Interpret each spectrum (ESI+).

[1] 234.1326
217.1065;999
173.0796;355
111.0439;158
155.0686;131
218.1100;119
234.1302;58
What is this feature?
Likely Lactone G (AA-DEG), O=C1CCCCC(=O)OCCOCCO1 (C10H16O5, [M+NH4]+). Estimated probability 0.83. Retention 2.8 min.
Assigned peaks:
m/z 217.1065 C10H17O5+
m/z 173.0796 C8H13O4+
m/z 111.0439 C6H7O2+
Structure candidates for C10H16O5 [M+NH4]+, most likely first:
Lactone G (AA-DEG), O=C1CCCCC(=O)OCCOCCO1: 0.83
other: 0.17

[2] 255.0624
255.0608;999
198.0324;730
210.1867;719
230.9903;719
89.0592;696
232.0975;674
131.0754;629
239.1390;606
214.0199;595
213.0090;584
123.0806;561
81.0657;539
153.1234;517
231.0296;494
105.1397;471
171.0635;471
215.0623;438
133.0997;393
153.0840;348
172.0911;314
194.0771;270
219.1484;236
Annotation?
Best ion formula, uncertain: C10H16KO5+. This ion alone may not settle the call. Some main peaks are unassigned, so the spectrum may be mixed. Retention 2.9 min.

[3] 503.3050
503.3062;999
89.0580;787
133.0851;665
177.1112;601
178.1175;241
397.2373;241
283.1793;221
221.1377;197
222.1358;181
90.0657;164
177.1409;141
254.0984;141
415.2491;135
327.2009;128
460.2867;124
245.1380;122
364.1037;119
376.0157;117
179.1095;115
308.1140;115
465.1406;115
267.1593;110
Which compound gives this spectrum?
Composition C22H47O12+; not identified further. Retention 2.9 min.

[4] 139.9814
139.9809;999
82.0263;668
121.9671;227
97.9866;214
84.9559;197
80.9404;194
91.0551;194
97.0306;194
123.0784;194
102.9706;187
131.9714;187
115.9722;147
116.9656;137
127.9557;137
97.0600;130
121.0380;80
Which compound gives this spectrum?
Likely inorganic or metal-containing ion. A better scan would help confirm this. Estimated probability 0.78. Retention 2.9 min.

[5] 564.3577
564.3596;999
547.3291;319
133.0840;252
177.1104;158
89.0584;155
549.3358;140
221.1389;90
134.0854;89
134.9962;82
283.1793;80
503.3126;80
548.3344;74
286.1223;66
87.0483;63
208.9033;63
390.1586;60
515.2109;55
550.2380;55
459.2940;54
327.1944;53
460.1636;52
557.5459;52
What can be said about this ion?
Composition C24H54NO13+; not identified further. Retention 2.9 min.

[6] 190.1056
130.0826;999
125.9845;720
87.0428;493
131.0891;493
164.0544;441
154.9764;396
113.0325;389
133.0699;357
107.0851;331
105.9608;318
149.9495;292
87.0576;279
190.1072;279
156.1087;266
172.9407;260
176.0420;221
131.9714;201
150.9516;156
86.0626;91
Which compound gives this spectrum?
Best ion formula, uncertain: C8H16NO4+. A better scan would help confirm this. Some main peaks are unassigned, so the spectrum may be mixed. Retention 2.9 min.

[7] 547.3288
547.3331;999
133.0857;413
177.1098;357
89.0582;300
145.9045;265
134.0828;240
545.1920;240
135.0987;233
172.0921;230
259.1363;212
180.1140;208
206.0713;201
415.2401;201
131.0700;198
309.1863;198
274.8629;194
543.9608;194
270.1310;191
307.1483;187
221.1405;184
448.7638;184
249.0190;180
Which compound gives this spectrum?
Composition C24H51O13+; not identified further. A better scan would help confirm this. Some main peaks are unassigned, so the spectrum may be mixed. Retention 2.9 min.

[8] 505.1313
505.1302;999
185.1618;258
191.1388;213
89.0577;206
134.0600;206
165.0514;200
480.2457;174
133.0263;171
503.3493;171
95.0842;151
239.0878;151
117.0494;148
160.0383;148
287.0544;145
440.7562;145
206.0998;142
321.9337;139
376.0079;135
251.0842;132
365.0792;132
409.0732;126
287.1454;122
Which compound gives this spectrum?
Best ion formula, uncertain: C22H26NaO12+. This ion alone may not settle the call. Retention 2.9 min.

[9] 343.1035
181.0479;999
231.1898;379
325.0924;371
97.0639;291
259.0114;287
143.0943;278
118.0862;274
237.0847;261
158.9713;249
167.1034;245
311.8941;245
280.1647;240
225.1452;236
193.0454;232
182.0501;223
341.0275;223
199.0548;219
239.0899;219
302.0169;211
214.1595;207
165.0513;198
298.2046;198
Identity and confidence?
Best ion formula, uncertain: C15H19O9+. A better scan would help confirm this. Some main peaks are unassigned, so the spectrum may be mixed. Retention 2.9 min.

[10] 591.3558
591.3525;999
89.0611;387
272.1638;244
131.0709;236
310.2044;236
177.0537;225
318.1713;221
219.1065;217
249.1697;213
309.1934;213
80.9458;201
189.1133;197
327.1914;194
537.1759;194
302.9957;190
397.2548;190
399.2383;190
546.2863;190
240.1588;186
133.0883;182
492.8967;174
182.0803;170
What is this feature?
Composition C26H55O14+; not identified further. A better scan would help confirm this. Some main peaks are unassigned, so the spectrum may be mixed. Retention 3.0 min.

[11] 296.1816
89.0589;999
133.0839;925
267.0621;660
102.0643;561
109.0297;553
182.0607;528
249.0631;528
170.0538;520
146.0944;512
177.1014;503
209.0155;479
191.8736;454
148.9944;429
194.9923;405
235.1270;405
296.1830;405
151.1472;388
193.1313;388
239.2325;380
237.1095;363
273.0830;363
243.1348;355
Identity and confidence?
Precursor loses C3H9N to 237.1095. Small ions: 89.0589 C4H9O2+. Commonly read as 89.0589 (polyethylene glycol unit), though other structures fit. Retention 3.0 min.

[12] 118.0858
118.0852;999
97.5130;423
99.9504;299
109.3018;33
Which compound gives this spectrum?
Best ion formula, uncertain: C5H12NO2+. A better scan would help confirm this. Retention 3.0 min.

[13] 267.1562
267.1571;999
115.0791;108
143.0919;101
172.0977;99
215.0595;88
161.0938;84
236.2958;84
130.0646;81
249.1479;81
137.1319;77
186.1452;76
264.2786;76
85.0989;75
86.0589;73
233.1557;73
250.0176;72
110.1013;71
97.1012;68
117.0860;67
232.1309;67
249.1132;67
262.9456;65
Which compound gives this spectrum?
Best ion formula, uncertain: C13H24NaO4+. This ion alone may not settle the call. Retention 3.1 min.

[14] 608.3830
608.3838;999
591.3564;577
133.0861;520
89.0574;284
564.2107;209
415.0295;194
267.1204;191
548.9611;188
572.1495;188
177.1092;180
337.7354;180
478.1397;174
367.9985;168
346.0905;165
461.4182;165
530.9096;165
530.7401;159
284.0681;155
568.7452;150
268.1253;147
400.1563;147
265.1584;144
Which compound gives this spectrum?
Best ion formula, uncertain: C26H58NO14+. Some main peaks are unassigned, so the spectrum may be mixed. Retention 3.1 min.

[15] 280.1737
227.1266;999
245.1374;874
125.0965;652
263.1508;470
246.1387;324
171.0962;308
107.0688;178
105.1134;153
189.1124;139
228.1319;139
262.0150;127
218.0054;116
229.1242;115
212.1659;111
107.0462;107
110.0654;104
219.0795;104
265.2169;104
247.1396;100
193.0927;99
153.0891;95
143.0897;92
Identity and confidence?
Tentatively the lipid MG 9:1;O2 (C12H22O6, [M+NH4]+). A better scan would help confirm this. Estimated probability 0.53. Retention 3.1 min.
Assigned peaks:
m/z 263.1508 C12H23O6+
m/z 245.1374 C12H21O5+
m/z 227.1266 C12H19O4+
m/z 189.1124 C9H17O4+
m/z 125.0965 C8H13O+
m/z 107.0688 C4H11O3+

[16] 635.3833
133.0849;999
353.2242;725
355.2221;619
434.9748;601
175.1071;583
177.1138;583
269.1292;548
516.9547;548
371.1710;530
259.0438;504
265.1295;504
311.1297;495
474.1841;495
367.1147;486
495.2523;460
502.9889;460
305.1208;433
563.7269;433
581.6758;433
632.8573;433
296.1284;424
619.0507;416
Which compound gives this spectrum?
Composition C28H59O15+; not identified further. A better scan would help confirm this. Some main peaks are unassigned, so the spectrum may be mixed. Retention 3.1 min.

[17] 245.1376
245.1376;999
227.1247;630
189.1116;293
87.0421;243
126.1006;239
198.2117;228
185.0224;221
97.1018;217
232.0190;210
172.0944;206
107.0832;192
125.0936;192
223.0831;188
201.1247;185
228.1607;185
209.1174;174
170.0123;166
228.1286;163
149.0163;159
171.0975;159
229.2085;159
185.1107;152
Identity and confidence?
Best ion formula, uncertain: C12H21O5+. A better scan would help confirm this. Some main peaks are unassigned, so the spectrum may be mixed. Retention 3.1 min.

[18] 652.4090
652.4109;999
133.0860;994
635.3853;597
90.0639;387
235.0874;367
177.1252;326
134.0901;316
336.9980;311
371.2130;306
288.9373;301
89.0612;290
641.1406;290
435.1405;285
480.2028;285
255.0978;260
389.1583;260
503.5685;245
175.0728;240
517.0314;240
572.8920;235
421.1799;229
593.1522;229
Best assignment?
Composition C28H62NO15+; not identified further. A better scan would help confirm this. Some main peaks are unassigned, so the spectrum may be mixed. Retention 3.1 min.

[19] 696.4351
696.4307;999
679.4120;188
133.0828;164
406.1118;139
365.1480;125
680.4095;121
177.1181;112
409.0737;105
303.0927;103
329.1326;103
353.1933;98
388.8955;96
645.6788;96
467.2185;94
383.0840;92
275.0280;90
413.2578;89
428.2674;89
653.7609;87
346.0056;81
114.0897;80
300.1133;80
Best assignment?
Best ion formula, uncertain: C30H66NO16+. A better scan would help confirm this. Retention 3.2 min.

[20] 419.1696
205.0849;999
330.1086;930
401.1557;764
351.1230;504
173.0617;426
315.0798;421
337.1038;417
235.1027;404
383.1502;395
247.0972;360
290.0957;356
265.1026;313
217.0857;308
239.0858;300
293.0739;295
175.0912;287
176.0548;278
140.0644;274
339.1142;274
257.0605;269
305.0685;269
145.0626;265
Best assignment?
[M+H]+ of C22H26O8; best candidate, uncertain: syringaresinol, COc1cc(C2OCC3C(c4cc(OC)c(O)c(OC)c4)OCC23)cc(OC)c1O. Retention 3.2 min.

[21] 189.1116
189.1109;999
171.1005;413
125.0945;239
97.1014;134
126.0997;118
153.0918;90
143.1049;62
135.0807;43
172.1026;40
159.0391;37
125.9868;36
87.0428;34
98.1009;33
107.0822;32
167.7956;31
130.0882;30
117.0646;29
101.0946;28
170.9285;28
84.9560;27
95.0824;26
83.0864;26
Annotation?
[M+H]+ of C9H16O4; best candidate, uncertain: Azelaic acid, O=C(O)CCCCCCCC(=O)O. Likely class: Fatty Acyls. Estimated probability 0.66. Retention 3.2 min.
Assigned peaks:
m/z 189.1109 C9H17O4+ precursor
m/z 171.1005 C9H15O3+
m/z 153.0918 C9H13O2+
m/z 135.0807 C9H11O+
m/z 125.0945 C8H13O+
m/z 101.0946 C6H13O+
m/z 97.1014 C7H13+
m/z 87.0428 C4H7O2+
m/z 83.0864 C6H11+
Structure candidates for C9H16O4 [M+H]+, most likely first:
Azelaic acid, O=C(O)CCCCCCCC(=O)O: 0.66
other: 0.34

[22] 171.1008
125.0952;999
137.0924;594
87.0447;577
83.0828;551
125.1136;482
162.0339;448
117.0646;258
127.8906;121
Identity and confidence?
C9H15O3+; most likely C9H14O3 as [M+H]+. No structure assigned. Some main peaks are unassigned, so the spectrum may be mixed. Retention 3.2 min.

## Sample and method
Organism or sample type: Homo sapiens
Mass spectrometer: maXis
Material: skin swab, Face
Treatment: personal products before study
Clinical group: healthy
Time: week 0
Method: C18 positive ESI, maXis Q-TOF
Study: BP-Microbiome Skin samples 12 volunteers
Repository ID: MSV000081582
